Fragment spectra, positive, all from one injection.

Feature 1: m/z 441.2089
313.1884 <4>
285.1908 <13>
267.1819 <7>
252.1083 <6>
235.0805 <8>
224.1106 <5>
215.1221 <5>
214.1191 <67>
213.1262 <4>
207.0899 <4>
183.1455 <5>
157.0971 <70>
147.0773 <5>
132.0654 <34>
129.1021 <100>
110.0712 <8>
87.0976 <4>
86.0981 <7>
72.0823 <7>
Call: By mass alone: 157.0971 C7H13N2O2+, 132.0654 C5H10NO3+, 129.1021 C6H13N2O+, 110.0712 C5H8N3+. Retention 2.4 min.

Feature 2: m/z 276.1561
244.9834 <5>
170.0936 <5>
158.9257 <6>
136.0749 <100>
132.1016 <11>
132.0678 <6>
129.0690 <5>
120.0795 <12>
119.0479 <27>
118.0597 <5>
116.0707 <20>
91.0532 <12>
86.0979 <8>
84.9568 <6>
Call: By mass alone: 132.1016 C6H14NO2+, 116.0707 C5H10NO2+. Retention 1.1 min.

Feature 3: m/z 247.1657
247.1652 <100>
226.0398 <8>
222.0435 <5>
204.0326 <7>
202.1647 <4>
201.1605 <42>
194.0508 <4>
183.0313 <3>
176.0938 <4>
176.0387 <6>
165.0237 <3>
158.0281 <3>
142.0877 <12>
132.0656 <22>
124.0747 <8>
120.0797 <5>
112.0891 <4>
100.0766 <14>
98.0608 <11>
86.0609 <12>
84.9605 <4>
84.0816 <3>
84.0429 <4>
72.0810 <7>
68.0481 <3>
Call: Ion formula probably C11H23N2O4+. Another ion of the same compound would help confirm this. (p = 0.72). Retention 0.6 min.
Peak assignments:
- 247.1652 = C11H23N2O4+ precursor
- 201.1605 = C10H21N2O2+ (loss of CH2O2)
- 132.0656 = C5H10NO3+
- 100.0766 = C5H10NO+
- 98.0608 = C5H8NO+
- 86.0609 = C4H8NO+
- 84.0816 = C5H10N+
- 72.0810 = C4H10N+

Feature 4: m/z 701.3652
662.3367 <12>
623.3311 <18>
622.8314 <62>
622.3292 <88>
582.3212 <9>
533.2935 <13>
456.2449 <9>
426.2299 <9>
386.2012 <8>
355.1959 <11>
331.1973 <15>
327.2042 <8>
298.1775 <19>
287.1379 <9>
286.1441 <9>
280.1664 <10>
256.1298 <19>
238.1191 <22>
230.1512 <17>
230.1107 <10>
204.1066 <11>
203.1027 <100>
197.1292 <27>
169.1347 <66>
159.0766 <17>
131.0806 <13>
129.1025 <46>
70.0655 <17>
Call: By mass alone: 159.0766 C6H11N2O3+, 129.1025 C6H13N2O+, 70.0655 C4H8N+. Retention 2.7 min.

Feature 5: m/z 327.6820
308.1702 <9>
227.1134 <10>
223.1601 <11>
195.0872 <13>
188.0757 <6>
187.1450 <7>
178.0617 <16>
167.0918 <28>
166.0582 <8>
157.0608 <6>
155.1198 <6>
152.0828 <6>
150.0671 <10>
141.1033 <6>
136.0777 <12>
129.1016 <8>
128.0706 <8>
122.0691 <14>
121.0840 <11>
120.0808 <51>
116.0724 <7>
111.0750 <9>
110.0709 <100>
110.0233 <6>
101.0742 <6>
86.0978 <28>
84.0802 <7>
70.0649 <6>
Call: By mass alone: 120.0808 C8H10N+, 110.0709 C5H8N3+, 110.0233 C5H4NO2+, 84.0802 C5H10N+, 70.0649 C4H8N+. Retention 2.7 min.

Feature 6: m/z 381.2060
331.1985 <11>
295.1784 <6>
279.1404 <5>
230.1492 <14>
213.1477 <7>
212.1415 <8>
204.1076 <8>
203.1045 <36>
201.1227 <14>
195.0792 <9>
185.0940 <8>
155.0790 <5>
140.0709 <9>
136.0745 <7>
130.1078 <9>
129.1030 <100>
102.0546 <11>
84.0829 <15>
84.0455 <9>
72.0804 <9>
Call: By mass alone: 140.0709 C7H10NO2+, 102.0546 C4H8NO2+, 72.0804 C4H10N+. Retention 0.5 min.

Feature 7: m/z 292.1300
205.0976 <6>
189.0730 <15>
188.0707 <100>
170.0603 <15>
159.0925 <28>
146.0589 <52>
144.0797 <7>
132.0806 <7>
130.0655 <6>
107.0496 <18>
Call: Tentatively NC(CO)C(=O)NC(Cc1c[nH]c2ccccc12)C(=O)O or a related isomer (C14H17N3O4, [M+H]+). Likely class: Carboxylic acids and derivatives. (p = 0.57). Retention 2.1 min.
Peak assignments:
- 205.0976 = C11H13N2O2+ (loss of C3H5NO2)
- 188.0707 = C11H10NO2+
- 170.0603 = C11H8NO+
- 159.0925 = C10H11N2+
- 132.0806 = C9H10N+
- 130.0655 = C9H8N+
- 107.0496 = C7H7O+
Possible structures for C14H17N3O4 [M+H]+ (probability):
- 57% NC(CO)C(=O)NC(Cc1c[nH]c2ccccc12)C(=O)O
- 43% other

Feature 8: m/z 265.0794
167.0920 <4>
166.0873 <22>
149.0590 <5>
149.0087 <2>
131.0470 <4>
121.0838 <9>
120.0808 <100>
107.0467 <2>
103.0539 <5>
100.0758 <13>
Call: By mass alone: 100.0758 C5H10NO+. Ranked ion formulas (unconfirmed): C16H13N2S+ 0.15. Retention 0.7 min.

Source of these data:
Organism or sample type: Acinonyx jubatus
Mass spectrometer: maXis
Preparation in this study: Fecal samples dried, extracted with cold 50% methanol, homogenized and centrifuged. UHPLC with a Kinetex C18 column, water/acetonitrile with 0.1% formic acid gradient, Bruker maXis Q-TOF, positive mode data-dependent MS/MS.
Sample: material: feces; treatment: diet transition phase 2; method: C18 UHPLC, maXis Q-TOF, positive mode; extract: 50% methanol
Project: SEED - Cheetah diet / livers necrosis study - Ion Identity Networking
Keywords: cheetah, liver, diet, food, fecal
